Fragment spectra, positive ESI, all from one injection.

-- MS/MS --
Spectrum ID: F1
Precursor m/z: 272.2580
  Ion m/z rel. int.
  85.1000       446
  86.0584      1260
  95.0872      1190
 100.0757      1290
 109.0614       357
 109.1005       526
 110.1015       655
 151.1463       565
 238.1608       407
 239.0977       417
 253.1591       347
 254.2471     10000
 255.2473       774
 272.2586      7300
Ion formula C16H34NO2+; adduct and structure open. This scan alone may not settle the call. (p = 0.96). Elutes at 239 s.
Fragment ions: m/z 100.0757 C5H10NO+; m/z 109.1005 C8H13+; m/z 254.2471 C16H32NO+; m/z 272.2586 precursor

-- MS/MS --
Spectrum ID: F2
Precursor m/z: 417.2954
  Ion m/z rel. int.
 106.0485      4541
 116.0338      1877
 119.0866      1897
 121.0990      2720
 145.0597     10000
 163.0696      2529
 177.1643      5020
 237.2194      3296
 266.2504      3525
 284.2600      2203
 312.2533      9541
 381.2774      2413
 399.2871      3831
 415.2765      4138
Best ion formula, uncertain: C21H41N2O6+. This scan alone may not settle the call. Elutes at 247 s.

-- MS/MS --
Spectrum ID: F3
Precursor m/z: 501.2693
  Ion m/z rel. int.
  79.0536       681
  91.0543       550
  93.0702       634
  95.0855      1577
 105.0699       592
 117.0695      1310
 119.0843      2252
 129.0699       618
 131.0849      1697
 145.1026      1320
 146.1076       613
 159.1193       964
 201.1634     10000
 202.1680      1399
Best ion formula, uncertain: C25H41O10+. (p = 0.88). Elutes at 224 s.
Fragment ions: m/z 79.0536 C6H7+; m/z 91.0543 C7H7+; m/z 93.0702 C7H9+; m/z 95.0855 C7H11+; m/z 105.0699 C8H9+; m/z 117.0695 C9H9+; m/z 129.0699 C10H9+; m/z 131.0849 C10H11+; m/z 201.1634 C15H21+

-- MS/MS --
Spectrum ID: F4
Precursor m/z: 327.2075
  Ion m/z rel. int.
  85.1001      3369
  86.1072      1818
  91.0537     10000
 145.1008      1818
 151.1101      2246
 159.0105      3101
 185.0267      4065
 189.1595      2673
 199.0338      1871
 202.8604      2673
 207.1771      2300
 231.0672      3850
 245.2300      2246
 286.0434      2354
Small ions: 145.1008 C11H13+, 91.0537 C7H7+. Elutes at 223 s.

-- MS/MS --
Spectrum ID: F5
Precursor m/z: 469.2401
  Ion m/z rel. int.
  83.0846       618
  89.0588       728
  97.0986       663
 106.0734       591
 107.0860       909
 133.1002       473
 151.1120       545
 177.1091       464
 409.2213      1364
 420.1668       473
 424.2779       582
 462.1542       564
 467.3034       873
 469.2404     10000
Small ions: 151.1120 C10H15O+, 107.0860 C8H11+. Elutes at 227 s.

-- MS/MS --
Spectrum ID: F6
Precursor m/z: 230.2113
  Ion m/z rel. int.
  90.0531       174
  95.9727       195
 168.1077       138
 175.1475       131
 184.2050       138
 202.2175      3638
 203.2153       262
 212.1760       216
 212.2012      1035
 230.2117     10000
Ion formula C13H28NO2+; adduct and structure open. This scan alone may not settle the call. Elutes at 220 s.

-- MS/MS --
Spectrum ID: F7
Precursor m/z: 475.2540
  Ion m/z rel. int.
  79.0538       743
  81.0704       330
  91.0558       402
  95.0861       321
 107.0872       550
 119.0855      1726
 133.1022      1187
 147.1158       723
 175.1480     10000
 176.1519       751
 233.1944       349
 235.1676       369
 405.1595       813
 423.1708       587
Small ions: 119.0855 C9H11+, 79.0538 C6H7+. Elutes at 218 s.

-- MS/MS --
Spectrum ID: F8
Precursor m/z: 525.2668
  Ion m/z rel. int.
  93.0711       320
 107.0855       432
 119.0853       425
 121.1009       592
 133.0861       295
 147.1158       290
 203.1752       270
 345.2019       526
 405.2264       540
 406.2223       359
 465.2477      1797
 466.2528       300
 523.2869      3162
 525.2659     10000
Mass differences fit C6H12O6 to 345.2019. Small ions: 133.0861 C6H13O3+, 121.1009 C9H13+, 119.0853 C9H11+, 107.0855 C8H11+. Elutes at 238 s.

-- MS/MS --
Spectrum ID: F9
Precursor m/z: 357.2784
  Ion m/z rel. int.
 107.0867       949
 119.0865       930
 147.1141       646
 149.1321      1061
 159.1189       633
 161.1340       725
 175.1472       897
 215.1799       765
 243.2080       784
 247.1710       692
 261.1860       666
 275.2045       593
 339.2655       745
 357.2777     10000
Ion formula C24H37O2+; adduct and structure open. Elutes at 228 s.

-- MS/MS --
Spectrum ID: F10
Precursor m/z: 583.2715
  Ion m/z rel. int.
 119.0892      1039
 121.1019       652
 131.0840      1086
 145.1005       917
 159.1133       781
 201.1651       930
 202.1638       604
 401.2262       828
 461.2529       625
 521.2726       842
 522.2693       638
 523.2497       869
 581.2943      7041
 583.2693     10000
Best ion formula, uncertain: C27H44NaO12+. This scan alone may not settle the call. Elutes at 221 s.

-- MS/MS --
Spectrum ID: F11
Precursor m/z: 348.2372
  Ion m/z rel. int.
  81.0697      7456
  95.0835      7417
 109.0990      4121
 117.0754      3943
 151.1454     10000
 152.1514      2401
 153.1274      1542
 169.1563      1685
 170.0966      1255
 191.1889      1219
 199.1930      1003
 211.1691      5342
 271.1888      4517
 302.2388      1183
Best ion formula, uncertain: C17H34NO6+. Another ion of the same compound would help confirm this. Some main peaks are unassigned, so the spectrum may be mixed. Elutes at 233 s.

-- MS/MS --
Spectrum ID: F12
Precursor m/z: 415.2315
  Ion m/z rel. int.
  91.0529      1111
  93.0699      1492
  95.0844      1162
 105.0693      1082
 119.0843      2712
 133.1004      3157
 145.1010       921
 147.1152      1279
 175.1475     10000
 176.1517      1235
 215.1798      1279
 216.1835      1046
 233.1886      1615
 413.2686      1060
Best ion formula, uncertain: C21H35O8+. This scan alone may not settle the call. (p = 0.72). Elutes at 216 s.
Fragment ions: m/z 93.0699 C7H9+; m/z 95.0844 C7H11+; m/z 105.0693 C8H9+; m/z 133.1004 C10H13+; m/z 145.1010 C11H13+; m/z 175.1475 C13H19+; m/z 215.1798 C16H23+; m/z 233.1886 C16H25O+

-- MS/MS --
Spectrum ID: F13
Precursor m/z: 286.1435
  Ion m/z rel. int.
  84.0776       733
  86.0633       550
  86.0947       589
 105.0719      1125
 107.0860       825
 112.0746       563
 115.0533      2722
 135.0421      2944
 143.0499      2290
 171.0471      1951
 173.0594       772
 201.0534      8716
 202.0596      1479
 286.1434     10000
Ion formula C17H20NO3+; adduct and structure open. This scan alone may not settle the call. Elutes at 221 s.

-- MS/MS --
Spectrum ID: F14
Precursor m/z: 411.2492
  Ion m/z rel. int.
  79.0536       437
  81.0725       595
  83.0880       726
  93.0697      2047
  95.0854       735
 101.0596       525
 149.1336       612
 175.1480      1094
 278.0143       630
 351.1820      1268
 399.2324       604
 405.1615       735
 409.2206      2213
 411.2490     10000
Best ion formula, uncertain: C24H36NaO4+. This scan alone may not settle the call. Elutes at 218 s.

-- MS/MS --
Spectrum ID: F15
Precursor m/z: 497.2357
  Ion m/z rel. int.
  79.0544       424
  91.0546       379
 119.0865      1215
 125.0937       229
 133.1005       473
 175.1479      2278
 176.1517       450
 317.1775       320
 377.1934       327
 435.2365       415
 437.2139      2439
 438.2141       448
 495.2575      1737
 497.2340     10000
Best ion formula, uncertain: C23H38NaO10+. (p = 0.68). Elutes at 217 s.
Fragment ions: m/z 79.0544 C6H7+; m/z 91.0546 C7H7+; m/z 125.0937 C6H14NaO+; m/z 133.1005 C10H13+; m/z 175.1479 C13H19+; m/z 377.1934 C19H30NaO6+; m/z 435.2365 C22H36NaO7+; m/z 437.2139 C21H34NaO8+; m/z 497.2340 precursor

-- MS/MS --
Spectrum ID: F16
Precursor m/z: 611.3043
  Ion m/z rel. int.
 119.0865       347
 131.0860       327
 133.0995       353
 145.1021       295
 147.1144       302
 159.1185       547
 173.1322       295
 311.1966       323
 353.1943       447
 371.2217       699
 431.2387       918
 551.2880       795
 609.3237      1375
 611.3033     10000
Mass differences fit C6H12O6 to 431.2387. Small ions: 173.1322 C13H17+, 131.0860 C10H11+. Elutes at 244 s.

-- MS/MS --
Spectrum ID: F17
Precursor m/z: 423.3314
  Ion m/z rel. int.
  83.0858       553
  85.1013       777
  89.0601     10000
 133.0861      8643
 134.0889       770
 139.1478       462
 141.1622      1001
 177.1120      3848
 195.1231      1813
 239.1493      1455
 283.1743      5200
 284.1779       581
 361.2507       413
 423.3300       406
[M+H]+ of C22H46O7; a weak lead is CCCCCCCCCCOCCOCCOCCOCCOCCOCCO or something close to it. (p = 0.61). Elutes at 243 s.
Fragment ions: m/z 83.0858 C6H11+; m/z 85.1013 C6H13+; m/z 89.0601 C4H9O2+; m/z 133.0861 C6H13O3+; m/z 139.1478 C10H19+; m/z 177.1120 C8H17O4+; m/z 195.1231 C8H19O5+; m/z 239.1493 C10H23O6+; m/z 283.1743 C12H27O7+; m/z 423.3300 precursor
Candidates for C22H46O7 [M+H]+, with the chance of each: CCCCCCCCCCOCCOCCOCCOCCOCCOCCO, p=61%; CCCCCC(CCC)COCCOCCOCCOCCOCCOCCO, p=5%; other, p=34%

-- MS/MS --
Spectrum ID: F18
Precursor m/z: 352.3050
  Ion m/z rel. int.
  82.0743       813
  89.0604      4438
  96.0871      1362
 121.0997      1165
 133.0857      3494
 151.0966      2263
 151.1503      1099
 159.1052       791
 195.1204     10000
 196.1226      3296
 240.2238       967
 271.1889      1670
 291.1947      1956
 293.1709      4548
Best ion formula, uncertain: C18H42NO5+. Another ion of the same compound would help confirm this. Some main peaks are unassigned, so the spectrum may be mixed. Elutes at 249 s.

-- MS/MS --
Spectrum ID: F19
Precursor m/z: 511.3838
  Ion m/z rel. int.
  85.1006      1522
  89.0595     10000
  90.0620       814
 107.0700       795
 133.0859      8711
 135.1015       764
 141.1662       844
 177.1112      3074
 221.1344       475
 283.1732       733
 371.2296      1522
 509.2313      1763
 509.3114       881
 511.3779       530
Likely formula C26H54O9 ([M+H]+, ion C26H55O9+). (p = 0.88). Elutes at 240 s.
Fragment ions: m/z 85.1006 C6H13+; m/z 89.0595 C4H9O2+; m/z 107.0700 C4H11O3+; m/z 133.0859 C6H13O3+; m/z 135.1015 C6H15O3+; m/z 177.1112 C8H17O4+; m/z 511.3779 precursor
Candidates for C26H54O9 [M+H]+, with the chance of each: CCCCCCCCCCOCCOCCOCCOCCOCCOCCOCCOCCO, p=41%; CCCCCCCOCCOCCOCCOCCOCCOCCOCCOCCOC(C)C, p=3%; CC(C)CCCCCCCOCCOCCOCCOCCOCCOCCOCCOCCO, p=3%; other, p=53%

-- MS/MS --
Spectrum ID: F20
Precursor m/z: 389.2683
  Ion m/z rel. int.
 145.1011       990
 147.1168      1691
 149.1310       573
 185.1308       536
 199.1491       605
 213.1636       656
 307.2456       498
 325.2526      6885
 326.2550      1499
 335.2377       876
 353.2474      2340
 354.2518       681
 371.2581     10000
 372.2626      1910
[M+H]+ of C24H36O4; a weak lead is 3,12-Diketocholanic acid, CC(CCC(=O)O)C1CCC2C3CCC4CC(=O)CCC4(C)C3CC(=O)C12C or something close to it. (p = 0.51). Elutes at 219 s.
Fragment ions: m/z 145.1011 C11H13+; m/z 147.1168 C11H15+; m/z 213.1636 C16H21+; m/z 325.2526 C23H33O+; m/z 335.2377 C24H31O+; m/z 353.2474 C24H33O2+; m/z 371.2581 C24H35O3+
Candidates for C24H36O4 [M+H]+, with the chance of each: 3,12-Diketocholanic acid, CC(CCC(=O)O)C1CCC2C3CCC4CC(=O)CCC4(C)C3CC(=O)C12C, p=32%; 7,12-Dioxo-5beta-cholan-24-oic acid, CC(CCC(=O)O)C1CCC2C3C(=O)CC4CCCCC4(C)C3CC(=O)C12C, p=5%; other, p=63%

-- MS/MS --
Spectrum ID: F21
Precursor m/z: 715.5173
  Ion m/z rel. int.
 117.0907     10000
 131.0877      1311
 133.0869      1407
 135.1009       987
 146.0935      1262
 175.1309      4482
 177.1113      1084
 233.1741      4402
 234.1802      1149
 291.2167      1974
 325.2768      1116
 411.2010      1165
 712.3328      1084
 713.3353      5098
[M+H]+ of C36H74O13; a weak lead is PPG (12), CC(O)COC(C)COC(C)COC(C)COC(C)COC(C)COC(C)COC(C)COC(C)COC(C)COC(C)COC(C)CO or something close to it. This scan alone may not settle the call. (p = 0.54). Elutes at 211 s.
Fragment ions: m/z 117.0907 C6H13O2+; m/z 135.1009 C6H15O3+; m/z 177.1113 C8H17O4+; m/z 233.1741 C12H25O4+; m/z 291.2167 C15H31O5+
Candidates for C36H74O13 [M+H]+, with the chance of each: PPG (12), CC(O)COC(C)COC(C)COC(C)COC(C)COC(C)COC(C)COC(C)COC(C)COC(C)COC(C)COC(C)CO, p=35%; other, p=65%

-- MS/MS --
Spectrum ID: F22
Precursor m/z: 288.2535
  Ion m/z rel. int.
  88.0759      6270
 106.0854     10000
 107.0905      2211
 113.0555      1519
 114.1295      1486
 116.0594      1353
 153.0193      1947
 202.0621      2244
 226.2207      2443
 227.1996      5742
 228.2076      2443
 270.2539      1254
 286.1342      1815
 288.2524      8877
[M+H]+ of C16H33NO3; a weak lead is Lauryl diethanolamide, CCCCCCCCCCCC(=O)N(CCO)CCO or something close to it. (p = 0.56). Elutes at 223 s.
Fragment ions: m/z 88.0759 C4H10NO+; m/z 106.0854 C4H12NO2+; m/z 227.1996 C14H27O2+; m/z 288.2524 precursor
Candidates for C16H33NO3 [M+H]+, with the chance of each: Lauryl diethanolamide, CCCCCCCCCCCC(=O)N(CCO)CCO, p=56%; other, p=44%

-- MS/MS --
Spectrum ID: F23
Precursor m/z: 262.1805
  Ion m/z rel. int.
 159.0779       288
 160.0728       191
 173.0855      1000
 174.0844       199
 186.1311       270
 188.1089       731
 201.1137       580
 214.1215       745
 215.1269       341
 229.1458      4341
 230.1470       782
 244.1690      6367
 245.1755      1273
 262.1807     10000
Likely formula C16H23NO2 ([M+H]+, ion C16H24NO2+). This scan alone may not settle the call. (p = 0.76). Elutes at 247 s.
Fragment ions: m/z 214.1215 C14H16NO+; m/z 229.1458 C15H19NO+•; m/z 244.1690 C16H22NO+; m/z 262.1807 precursor

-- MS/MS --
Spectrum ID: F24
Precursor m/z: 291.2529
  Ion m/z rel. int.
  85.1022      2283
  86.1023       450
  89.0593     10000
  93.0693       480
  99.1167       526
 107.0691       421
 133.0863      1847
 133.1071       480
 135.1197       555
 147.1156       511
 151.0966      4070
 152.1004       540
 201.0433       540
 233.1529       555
Likely formula C16H34O4 ([M+H]+, ion C16H35O4+). This scan alone may not settle the call. (p = 0.91). Elutes at 250 s.
Fragment ions: m/z 93.0693 C7H9+; m/z 99.1167 C7H15+; m/z 151.0966 C6H15O4+
Candidates for C16H34O4 [M+H]+, with the chance of each: 2-[2-(2-decoxyethoxy)ethoxy]ethanol, CCCCCCCCCCOCCOCCOCCO, p=35%; 2-[2-[2-(3-methylnonoxy)ethoxy]ethoxy]ethanol, CCCCCCC(C)CCOCCOCCOCCO, p=4%; 2-[2-[2-(6-methylnonoxy)ethoxy]ethoxy]ethanol, CCCC(C)CCCCCOCCOCCOCCO, p=4%; other, p=57%

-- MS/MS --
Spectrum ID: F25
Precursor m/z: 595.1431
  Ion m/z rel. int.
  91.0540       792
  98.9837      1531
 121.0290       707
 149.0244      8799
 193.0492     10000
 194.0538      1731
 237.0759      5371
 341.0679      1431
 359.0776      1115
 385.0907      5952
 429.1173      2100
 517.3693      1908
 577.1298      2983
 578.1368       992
Small ions: 91.0540 C7H7+. Elutes at 225 s.

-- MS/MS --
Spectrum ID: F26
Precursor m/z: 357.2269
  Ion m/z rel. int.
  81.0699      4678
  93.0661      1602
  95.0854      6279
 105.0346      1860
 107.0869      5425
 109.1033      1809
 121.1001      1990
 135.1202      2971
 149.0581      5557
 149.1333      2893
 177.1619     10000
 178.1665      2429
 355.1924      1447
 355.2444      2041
Best ion formula, uncertain: C19H33O6+. Some main peaks are unassigned, so the spectrum may be mixed. Elutes at 239 s.

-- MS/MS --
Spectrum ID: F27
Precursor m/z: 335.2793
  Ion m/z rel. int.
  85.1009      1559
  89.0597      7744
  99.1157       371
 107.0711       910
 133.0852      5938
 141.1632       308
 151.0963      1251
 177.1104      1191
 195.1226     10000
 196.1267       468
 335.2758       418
[M+H]+ of C18H38O5; a weak lead is 2-[2-[2-(2-decoxyethoxy)ethoxy]ethoxy]ethanol, CCCCCCCCCCOCCOCCOCCOCCO or something close to it. (p = 0.56). Elutes at 246 s.
Fragment ions: m/z 85.1009 C6H13+; m/z 107.0711 C4H11O3+; m/z 151.0963 C6H15O4+; m/z 195.1226 C8H19O5+; m/z 335.2758 precursor
Candidates for C18H38O5 [M+H]+, with the chance of each: 2-[2-[2-(2-decoxyethoxy)ethoxy]ethoxy]ethanol, CCCCCCCCCCOCCOCCOCCOCCO, p=56%; 2-[2-[2-[2-(3-methylnonoxy)ethoxy]ethoxy]ethoxy]ethanol, CCCCCCC(C)CCOCCOCCOCCOCCO, p=6%; 2-[2-[2-[2-(2-methylnonoxy)ethoxy]ethoxy]ethoxy]ethanol, CCCCCCCC(C)COCCOCCOCCOCCO, p=3%; other, p=35%

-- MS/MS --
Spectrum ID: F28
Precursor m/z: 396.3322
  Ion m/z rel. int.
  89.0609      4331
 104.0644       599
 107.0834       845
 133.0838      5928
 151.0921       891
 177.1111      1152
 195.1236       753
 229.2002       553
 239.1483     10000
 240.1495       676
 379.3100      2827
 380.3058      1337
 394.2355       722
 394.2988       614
Best ion formula, uncertain: C20H46NO6+. This scan alone may not settle the call. Elutes at 246 s.

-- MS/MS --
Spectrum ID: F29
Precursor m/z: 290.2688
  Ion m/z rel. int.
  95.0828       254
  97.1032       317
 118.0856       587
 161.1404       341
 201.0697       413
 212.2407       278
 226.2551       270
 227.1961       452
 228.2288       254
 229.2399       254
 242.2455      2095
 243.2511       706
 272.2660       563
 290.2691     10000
Best ion formula, uncertain: C16H36NO3+. This scan alone may not settle the call. Elutes at 237 s.

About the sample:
Source: Homo sapiens
Acquired on: maXis
Study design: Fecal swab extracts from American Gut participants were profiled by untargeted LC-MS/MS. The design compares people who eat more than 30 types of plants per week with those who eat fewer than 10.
Material: feces (swab extract)
Extract: 90% ethanol-water
Title: AMG Veg 500 09222016
Keywords: fecal, American Gut, plant eaters
